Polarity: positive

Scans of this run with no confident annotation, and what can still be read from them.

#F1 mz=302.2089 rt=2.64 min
70.0654; 3
72.0810; 5 (C4H10N+)
84.0808; 3
86.0965; 80 (C5H12N+)
87.0998; 4
95.0491; 3
95.0855; 3
99.0441; 5 (C5H7O2+)
109.0650; 3
110.0715; 4
123.0806; 3
124.0759; 15 (C7H10NO+ (C7H18N2O3 lost))
125.0600; 3
132.1022; 18 (C6H14NO2+ (C8H14N2O2 lost))
135.0808; 3
143.1181; 100 (C7H15N2O+ (C7H13NO3 lost))
144.1215; 9
162.9992; 5
171.1128; 21 (C8H15N2O2+ (C6H13NO2 lost))
180.1021; 62
181.1054; 4
231.1383; 3
238.1806; 3
238.9999; 7
249.1481; 5
256.1907; 13
257.0107; 3
267.1227; 7
Tentative composition C14H28N3O4+.

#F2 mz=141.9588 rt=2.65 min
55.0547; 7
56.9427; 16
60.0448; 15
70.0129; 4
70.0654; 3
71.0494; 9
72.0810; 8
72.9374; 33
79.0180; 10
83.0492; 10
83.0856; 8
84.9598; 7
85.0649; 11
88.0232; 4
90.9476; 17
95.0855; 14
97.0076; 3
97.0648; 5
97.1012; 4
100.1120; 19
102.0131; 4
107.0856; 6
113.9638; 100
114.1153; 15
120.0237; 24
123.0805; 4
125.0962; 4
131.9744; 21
Likely inorganic or metal-containing ion.

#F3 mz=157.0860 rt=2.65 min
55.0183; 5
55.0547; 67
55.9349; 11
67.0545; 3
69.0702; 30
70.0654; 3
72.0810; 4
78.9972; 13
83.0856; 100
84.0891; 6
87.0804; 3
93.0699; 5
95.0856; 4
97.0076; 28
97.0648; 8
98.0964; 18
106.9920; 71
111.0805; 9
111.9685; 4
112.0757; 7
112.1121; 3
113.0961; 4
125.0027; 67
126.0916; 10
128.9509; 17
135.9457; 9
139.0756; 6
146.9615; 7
Likely formula C8H12O3 ([M+H]+, ion C8H13O3+). Some main peaks are unassigned, so the spectrum may be mixed.

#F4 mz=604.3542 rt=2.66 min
69.0338; 4 (C4H5O+)
70.0654; 10
72.0811; 4
73.0287; 8 (C3H5O2+)
81.0337; 4
83.0493; 7 (C5H7O+)
84.0810; 4
86.0965; 12
87.0441; 18 (C4H7O2+)
89.0597; 100 (C4H9O2+)
90.0630; 4
95.0491; 7 (C6H7O+)
99.0441; 24 (C5H7O2+)
111.0442; 7 (C6H7O2+)
113.0597; 3
116.0708; 4
117.0549; 3
125.0599; 3
129.0548; 11 (C6H9O3+)
133.0862; 61 (C6H13O3+)
134.0894; 3
137.0601; 3
155.0702; 12 (C8H11O3+)
173.0811; 11 (C8H13O4+)
177.1125; 12 (C8H17O4+)
201.1237; 6
215.1393; 3
217.1072; 6 (C10H17O5+)
Likely formula C26H50O14 ([M+NH4]+, ion C26H54NO14+).
Structure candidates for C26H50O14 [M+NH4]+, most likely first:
- 11% OCCOCCOCCOCCOCCOC1COC2C(OCCOCCOCCOCCOCCO)COC12 (in silico)
- 4% OCCOCCOCCOCCOCCOCCOC1COC2C(OCCOCCOCCOCCO)COC12 (in silico)
- 85% other

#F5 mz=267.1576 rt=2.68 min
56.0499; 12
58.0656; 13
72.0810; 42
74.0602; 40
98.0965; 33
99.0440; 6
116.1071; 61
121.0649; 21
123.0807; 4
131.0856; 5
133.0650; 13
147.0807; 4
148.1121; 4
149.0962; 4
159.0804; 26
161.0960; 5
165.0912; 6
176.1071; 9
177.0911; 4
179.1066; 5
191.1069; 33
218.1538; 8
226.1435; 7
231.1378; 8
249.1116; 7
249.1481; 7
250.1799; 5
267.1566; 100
Tentative composition C13H24NaO4+. A better scan would help confirm this.

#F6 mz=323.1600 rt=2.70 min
124.0759; 21 (C7H10NO+ (C9H13NO4 lost))
125.0792; 2
136.0759; 9 (C8H10NO+ (C8H13NO4 lost))
138.0915; 2
164.0705; 100 (C9H10NO2+ (C7H13NO3 lost))
165.0739; 10
182.0814; 81 (C9H12NO3+ (C7H11NO2 lost))
183.0848; 8
Tentative composition C16H23N2O5+.

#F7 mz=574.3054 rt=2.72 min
85.0761; 13 (C4H9N2+)
88.0215; 14 (C3H6NS+)
95.0491; 12 (C6H7O+)
110.0965; 60 (C7H12N+)
113.0709; 19 (C5H9N2O+)
117.0481; 22 (C4H9N2S+)
124.0758; 71 (C7H10NO+)
125.0057; 29 (C6H5OS+)
137.0838; 16 (C8H11NO+•)
138.0916; 100 (C8H12NO+)
139.0949; 7
145.0431; 83 (C5H9N2OS+)
153.0368; 10 (C8H9OS+)
170.0634; 16 (C8H12NOS+)
211.0900; 12 (C10H15N2OS+)
219.1127; 57 (C12H15N2O2+)
220.1158; 7
239.0846; 7 (C11H15N2O2S+)
256.1476; 22 (C12H22N3OS+)
259.1201; 8 (C13H15N4O2+)
262.1547; 6 (C14H20N3O2+)
265.1003; 20 (C13H17N2O2S+)
284.1425; 12 (C13H22N3O2S+)
294.1269; 15
301.1544; 31
342.1810; 19
386.1530; 7 (C20H24N3O3S+ (C9H20N2O2 lost))
556.2946; 8 (C29H42N5O4S+ (H2O lost))
Likely formula C29H43N5O5S ([M+H]+, ion C29H44N5O5S+).

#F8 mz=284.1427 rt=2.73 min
70.0654; 30 (C4H8N+)
85.0648; 4
85.0761; 5 (C4H9N2+ (C9H13NO2S lost))
86.0965; 5 (C5H12N+ (C8H10N2O2S lost))
88.0216; 7 (C3H6NS+ (C10H16N2O2 lost))
95.0491; 7 (C6H7O+ (C7H15N3OS lost))
99.0440; 8 (C5H7O2+ (C8H15N3S lost))
101.0597; 4
107.0856; 4
109.0649; 5 (C7H9O+ (C6H13N3OS lost))
110.0601; 5 (C6H8NO+ (C7H14N2OS lost))
112.0869; 13 (C5H10N3+ (C8H12O2S lost))
113.0710; 21 (C5H9N2O+ (C8H13NOS lost))
116.0164; 4
117.0481; 8 (C4H9N2S+ (C9H13NO2 lost))
123.0412; 9
124.0758; 47 (C7H10NO+ (C6H12N2OS lost))
125.0057; 37 (C6H5OS+ (C7H17N3O lost))
125.0792; 4
127.0755; 4 (C7H11O2+ (C6H11N3S lost))
138.0913; 8 (C8H12NO+ (C5H10N2OS lost))
145.0432; 100 (C5H9N2OS+ (C8H13NO lost))
146.0462; 4
147.0805; 5 (C10H11O+ (C3H11N3OS lost))
183.1013; 6
249.1481; 5
251.1270; 4
267.1708; 6
Likely formula C13H21N3O2S ([M+H]+, ion C13H22N3O2S+).
